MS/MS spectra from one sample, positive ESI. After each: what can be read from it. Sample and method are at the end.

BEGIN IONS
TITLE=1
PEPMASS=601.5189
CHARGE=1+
601.5195 100 C39H69O4+ (precursor)
95.0854 23 C7H11+
109.1012 17 C8H13+
263.2374 13 C18H31O+
545.4938 13 C36H65O3+ loss of C3H4O
121.1013 13 C9H13+
135.1170 12 C10H15+
123.1169 10 C9H15+
527.4832 9 C36H63O2+ loss of C3H6O2
97.1010 8 C7H13+
265.2528 8 C18H33O+
149.1328 7 C11H17+
107.0855 6 C8H11+
137.1327 6 C10H17+
163.1485 5 C12H19+
93.0697 5 C7H9+
247.2424 4 C18H31+
245.2268 4 C18H29+
133.1013 4 C10H13+
161.1327 4 C12H17+
111.1168 4 C8H15+
147.1171 4 C11H15+
151.1484 3 C11H19+
175.1484 3 C13H19+
119.0856 2 C9H11+
509.4731 2 C36H61O+ loss of C3H8O3
165.1642 2 C12H21+
153.1275 2 C10H17O+
END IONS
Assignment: Best ion formula, uncertain: C39H69O4+. Retention time: 22.5 min.

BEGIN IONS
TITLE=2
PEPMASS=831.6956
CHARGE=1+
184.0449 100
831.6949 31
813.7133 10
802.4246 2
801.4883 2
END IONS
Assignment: Best ion formula, uncertain: C47H96N2O7P+. A better scan would help confirm this. Retention time: 22.6 min.

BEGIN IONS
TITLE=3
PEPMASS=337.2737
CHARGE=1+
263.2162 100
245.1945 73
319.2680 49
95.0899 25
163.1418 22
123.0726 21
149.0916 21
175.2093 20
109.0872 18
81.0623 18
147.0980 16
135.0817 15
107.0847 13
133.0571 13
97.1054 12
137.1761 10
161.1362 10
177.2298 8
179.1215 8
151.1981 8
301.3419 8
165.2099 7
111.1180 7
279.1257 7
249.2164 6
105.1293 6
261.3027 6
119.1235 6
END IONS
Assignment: Best ion formula, uncertain: C21H37O3+. Retention time: 22.6 min.

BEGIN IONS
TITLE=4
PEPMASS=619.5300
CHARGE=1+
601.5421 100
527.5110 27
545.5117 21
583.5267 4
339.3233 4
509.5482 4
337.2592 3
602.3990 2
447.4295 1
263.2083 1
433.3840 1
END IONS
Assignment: Reads as inorganic or metal-containing ion. Retention time: 22.6 min.

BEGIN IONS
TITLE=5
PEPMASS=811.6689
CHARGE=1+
184.0654 100
793.6656 22
751.5637 21
752.5937 17 C44H83NO6P+ loss of C3H9N
782.3373 7
781.3990 3
627.5799 1
750.5162 1
616.6595 1
END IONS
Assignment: Likely the lipid SM 42:3;O2 (C47H91N2O6P, [M+H]+). A better scan would help confirm this. Retention time: 22.7 min.

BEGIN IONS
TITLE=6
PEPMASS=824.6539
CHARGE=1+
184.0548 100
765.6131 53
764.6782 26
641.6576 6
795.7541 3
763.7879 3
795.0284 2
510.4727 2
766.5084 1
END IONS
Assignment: Composition C48H91NO7P+; not identified further. A better scan would help confirm this. Much of the strong signal is not assigned to this ion. Retention time: 22.7 min.

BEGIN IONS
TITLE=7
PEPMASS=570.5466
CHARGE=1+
570.5476 100 C35H72NO4+ (precursor)
95.0854 24 C7H11+
272.2968 15
109.1012 15 C8H13+
225.2217 15 C15H29O+
135.1170 12 C10H15+
121.1013 12 C9H13+
123.1170 8 C9H15+
254.2862 7
97.1013 6 C7H13+
149.1326 5 C11H17+
137.1328 4 C10H17+
111.1175 3 C8H15+
93.0697 3 C7H9+
107.0855 3 C8H11+
96.0917 2
172.2079 2
299.2587 2 C18H35O3+
207.2111 2 C15H27+
158.1922 2
110.1077 2
151.1487 2 C11H19+
139.1118 2 C9H15O+
125.1330 2 C9H17+
163.1481 2 C12H19+
111.0805 1 C7H11O+
98.1034 1
153.1273 1 C10H17O+
END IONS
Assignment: Best ion formula, uncertain: C35H72NO4+. A better scan would help confirm this. Retention time: 22.7 min.

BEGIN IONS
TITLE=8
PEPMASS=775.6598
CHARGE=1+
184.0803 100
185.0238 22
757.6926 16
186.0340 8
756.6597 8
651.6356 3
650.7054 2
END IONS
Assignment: Best ion formula, uncertain: C44H90N2O6P+. The selected precursor is its M+2 isotope peak. Retention time: 22.7 min.

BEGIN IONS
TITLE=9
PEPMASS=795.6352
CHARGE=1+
612.5696 100
736.5627 34 C41H80NNaO6P+ loss of C3H9N
146.9821 16 C2H5NaO4P+
613.5743 14
737.5665 6
572.5768 3
590.5892 3
795.6370 2 C44H89N2NaO6P+ (precursor)
END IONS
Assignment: C44H89N2NaO6P+; most likely C44H89N2O6P as [M+Na]+. No structure assigned. Likely class: Sphingolipids. Retention time: 22.7 min.

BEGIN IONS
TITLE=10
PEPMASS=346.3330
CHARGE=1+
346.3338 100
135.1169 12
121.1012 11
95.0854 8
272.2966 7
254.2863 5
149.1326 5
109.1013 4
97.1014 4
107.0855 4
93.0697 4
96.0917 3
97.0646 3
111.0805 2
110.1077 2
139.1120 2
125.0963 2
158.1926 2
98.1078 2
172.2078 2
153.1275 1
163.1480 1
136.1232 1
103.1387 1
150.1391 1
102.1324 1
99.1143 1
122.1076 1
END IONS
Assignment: Fragments with one fitting formula: 139.1120 C9H15O+, 135.1169 C10H15+, 125.0963 C8H13O+, 121.1012 C9H13+, 111.0805 C7H11O+, 109.1013 C8H13+, 107.0855 C8H11+, 97.1014 C7H13+, 95.0854 C7H11+, 93.0697 C7H9+. Formula candidates: C20H44NO3+, score 0.15. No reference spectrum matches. Retention time: 22.7 min.

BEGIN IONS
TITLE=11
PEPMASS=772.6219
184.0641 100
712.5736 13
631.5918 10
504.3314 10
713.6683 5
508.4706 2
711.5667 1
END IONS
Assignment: Best ion formula, uncertain: C44H87NO7P+. A better scan would help confirm this. Retention time: 22.8 min.

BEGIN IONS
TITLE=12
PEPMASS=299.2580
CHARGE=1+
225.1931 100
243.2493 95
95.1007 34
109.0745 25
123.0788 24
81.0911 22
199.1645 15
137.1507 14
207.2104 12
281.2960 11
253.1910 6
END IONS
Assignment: Best ion formula, uncertain: C18H35O3+. Retention time: 22.8 min.

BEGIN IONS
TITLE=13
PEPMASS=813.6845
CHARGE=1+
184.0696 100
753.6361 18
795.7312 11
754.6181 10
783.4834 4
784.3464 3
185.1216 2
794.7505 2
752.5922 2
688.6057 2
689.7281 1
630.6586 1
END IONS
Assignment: Composition C47H94N2O6P+; not identified further. Retention time: 22.8 min.

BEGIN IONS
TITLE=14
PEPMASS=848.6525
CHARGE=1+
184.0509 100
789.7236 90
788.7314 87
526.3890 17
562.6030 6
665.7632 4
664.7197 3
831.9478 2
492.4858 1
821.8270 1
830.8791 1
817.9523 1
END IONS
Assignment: Composition C50H91NO7P+; not identified further. A better scan would help confirm this. Retention time: 22.8 min.

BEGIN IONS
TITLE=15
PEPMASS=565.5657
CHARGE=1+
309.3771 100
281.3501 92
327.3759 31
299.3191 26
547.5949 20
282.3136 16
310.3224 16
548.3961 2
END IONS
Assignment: Best ion formula, uncertain: C36H73N2O2+. A better scan would help confirm this. Much of the strong signal is not assigned to this ion. Retention time: 22.9 min.

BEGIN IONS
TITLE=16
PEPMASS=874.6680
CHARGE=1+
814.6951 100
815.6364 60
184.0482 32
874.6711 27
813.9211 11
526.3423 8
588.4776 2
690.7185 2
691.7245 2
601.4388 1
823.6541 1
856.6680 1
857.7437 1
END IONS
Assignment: Best ion formula, uncertain: C52H93NO7P+. A better scan would help confirm this. Retention time: 23.0 min.

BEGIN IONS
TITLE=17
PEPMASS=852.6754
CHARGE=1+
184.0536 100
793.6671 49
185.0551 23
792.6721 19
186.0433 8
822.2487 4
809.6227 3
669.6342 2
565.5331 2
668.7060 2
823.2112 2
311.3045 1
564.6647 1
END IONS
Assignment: Best ion formula, uncertain: C50H93NO7P+. The selected precursor is its M+2 isotope peak. Retention time: 23.0 min.

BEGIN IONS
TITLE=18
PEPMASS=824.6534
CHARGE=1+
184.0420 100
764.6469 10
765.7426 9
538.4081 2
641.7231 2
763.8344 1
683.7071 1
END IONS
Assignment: Best ion formula, uncertain: C48H91NO7P+. A better scan would help confirm this. Retention time: 23.0 min.

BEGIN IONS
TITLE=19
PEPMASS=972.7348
954.7214 100 C54H100NO12+ loss of H2O
630.5976 45 C42H78O3+•
648.5922 16 C41H78NO4+
810.5649 5
546.4319 4
912.6517 3
792.8929 3
631.2749 2
913.5992 2
570.4855 1
936.6747 1
914.7131 1
955.7944 1
937.7098 1
927.7223 1
END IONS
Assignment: A weak lead: Hex2Cer 42:2;O2, C54H101NO13, [M+H]+. Retention time: 23.0 min.

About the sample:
Mass spectrometer: LTQ Velos ETD
Run type: pooled QC
Method: LC-MS/MS lipidomics positive mode
Dataset: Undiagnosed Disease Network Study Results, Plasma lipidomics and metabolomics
